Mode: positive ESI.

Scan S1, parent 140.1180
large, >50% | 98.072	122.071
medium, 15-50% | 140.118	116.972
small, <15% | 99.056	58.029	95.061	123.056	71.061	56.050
Composition C7H14N3+; not identified further. Retention time: 1231 s.

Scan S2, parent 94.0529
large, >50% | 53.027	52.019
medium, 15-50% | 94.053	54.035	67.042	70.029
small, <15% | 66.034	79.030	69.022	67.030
Losses from the precursor: HCN to 67.042. By mass alone: 79.030 C4H3N2+, 67.030 C3H3N2+, 66.034 C4H4N+, 54.035 C3H4N+, 52.019 C3H2N+. Retention time: 1232 s.

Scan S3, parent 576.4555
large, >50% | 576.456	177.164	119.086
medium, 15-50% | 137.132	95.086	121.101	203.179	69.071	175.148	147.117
Formula candidates: C42H58N+ 0.51. If C42H58N+: fragments: 203.179 C15H23+, 177.164 C13H21+, 175.148 C13H19+, 147.117 C11H15+, 137.132 C10H17+, 121.101 C9H13+, 119.086 C9H11+, 95.086 C7H11+, 69.071 C5H9+. Retention time: 1231 s.

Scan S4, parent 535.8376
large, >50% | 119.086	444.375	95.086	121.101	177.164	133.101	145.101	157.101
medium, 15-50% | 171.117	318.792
Likely inorganic or metal-containing ion. A better scan would help confirm this. Retention time: 1230 s.

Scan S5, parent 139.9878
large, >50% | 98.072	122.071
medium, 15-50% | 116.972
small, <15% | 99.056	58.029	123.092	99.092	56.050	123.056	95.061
No annotation. Retention time: 1230 s.

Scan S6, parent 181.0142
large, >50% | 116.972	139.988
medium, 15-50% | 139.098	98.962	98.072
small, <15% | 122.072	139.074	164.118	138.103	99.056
Likely inorganic or metal-containing ion. A better scan would help confirm this. Retention time: 1230 s.

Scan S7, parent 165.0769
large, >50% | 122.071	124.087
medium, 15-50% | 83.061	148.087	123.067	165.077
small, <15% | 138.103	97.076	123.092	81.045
Ion C7H9N4O+, likely [M+H]+ of C7H8N4O; structure open. Retention time: 1231 s.
Annotated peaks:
81.045 = C4H5N2+
83.061 = C4H7N2+
97.076 = C5H9N2+
122.071 = C6H8N3+
123.067 = C5H7N4+
165.077 = C7H9N4O+ precursor

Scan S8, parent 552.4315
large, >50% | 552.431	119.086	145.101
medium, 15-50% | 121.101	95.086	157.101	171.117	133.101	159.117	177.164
By mass alone: 171.117 C13H15+, 159.117 C12H15+, 157.101 C12H13+, 145.101 C11H13+, 133.101 C10H13+, 121.101 C9H13+, 119.086 C9H11+, 95.086 C7H11+. Retention time: 1232 s.

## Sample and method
Mass spectrometer: Q Exactive
Method: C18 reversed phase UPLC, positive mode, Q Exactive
Run type: blank
Study: Massive Cotton pos gutcontent faeces
MassIVE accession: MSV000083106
